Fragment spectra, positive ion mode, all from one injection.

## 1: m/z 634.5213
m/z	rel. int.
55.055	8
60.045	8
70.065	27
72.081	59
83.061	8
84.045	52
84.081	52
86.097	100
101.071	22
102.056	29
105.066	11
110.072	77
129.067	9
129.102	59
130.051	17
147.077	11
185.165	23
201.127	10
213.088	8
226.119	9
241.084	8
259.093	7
Small ions: 130.051 C5H8NO3+, 129.102 C6H13N2O+, 110.072 C5H8N3+, 105.066 C3H9N2O2+, 102.056 C4H8NO2+, 101.071 C4H9N2O+, 86.097 C5H12N+, 84.081 C5H10N+, 84.045 C4H6NO+, 83.061 C4H7N2+, 72.081 C4H10N+, 70.065 C4H8N+, 60.045 C2H6NO+, 55.055 C4H7+. Often a marker: 110.072 (histidine immonium), 86.097 (leucine or isoleucine immonium), 84.081 (lysine or pipecolate immonium); isomers are possible. No confident formula. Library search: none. The spectrum may be mixed. Elutes at 329 s. Energy setting: 32.

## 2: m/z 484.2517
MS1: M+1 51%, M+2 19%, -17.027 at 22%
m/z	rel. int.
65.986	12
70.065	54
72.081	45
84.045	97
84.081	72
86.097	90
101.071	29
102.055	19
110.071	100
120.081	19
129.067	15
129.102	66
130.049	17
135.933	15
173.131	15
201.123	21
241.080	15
Small ions: 120.081 C8H10N+, 110.071 C5H8N3+, 102.055 C4H8NO2+, 101.071 C4H9N2O+, 86.097 C5H12N+, 84.081 C5H10N+, 84.045 C4H6NO+, 72.081 C4H10N+, 70.065 C4H8N+. Often a marker: 120.081 (phenylalanine immonium), 110.071 (histidine immonium), 86.097 (leucine or isoleucine immonium); isomers are possible. No confident formula. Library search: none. Elutes at 330 s. Energy setting: 32.

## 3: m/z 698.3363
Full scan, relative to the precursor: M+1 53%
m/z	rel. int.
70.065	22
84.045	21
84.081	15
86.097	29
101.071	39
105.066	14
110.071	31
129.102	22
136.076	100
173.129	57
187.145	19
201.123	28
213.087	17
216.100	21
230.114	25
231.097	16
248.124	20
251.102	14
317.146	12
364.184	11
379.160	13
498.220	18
Small ions: 173.129 C8H17N2O2+, 136.076 C8H10NO+, 129.102 C6H13N2O+, 110.071 C5H8N3+, 105.066 C3H9N2O2+, 101.071 C4H9N2O+, 86.097 C5H12N+, 84.081 C5H10N+, 84.045 C4H6NO+, 70.065 C4H8N+. Often a marker: 136.076 (tyrosine immonium), 110.071 (histidine immonium), 86.097 (leucine or isoleucine immonium); isomers are possible. Tentative formulas, best first: C30H48N7O12+ 0.09. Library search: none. Elutes at 335 s. Energy setting: 32.

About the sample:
Organism: Homo sapiens
MS platform: Thermo Q Exactive HF-X Orbitrap
Preparation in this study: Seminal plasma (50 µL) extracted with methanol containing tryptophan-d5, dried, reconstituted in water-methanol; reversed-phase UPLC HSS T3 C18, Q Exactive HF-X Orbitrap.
Material: seminal plasma
Birth outcome: Live birth
Clinical group: low semen quality
This injection: seminal quality: LSQ; chromatography: Reversed phase; Acquity UPLC HSS T3 C18 (100 x 2.1mm, 1.8um)
Project: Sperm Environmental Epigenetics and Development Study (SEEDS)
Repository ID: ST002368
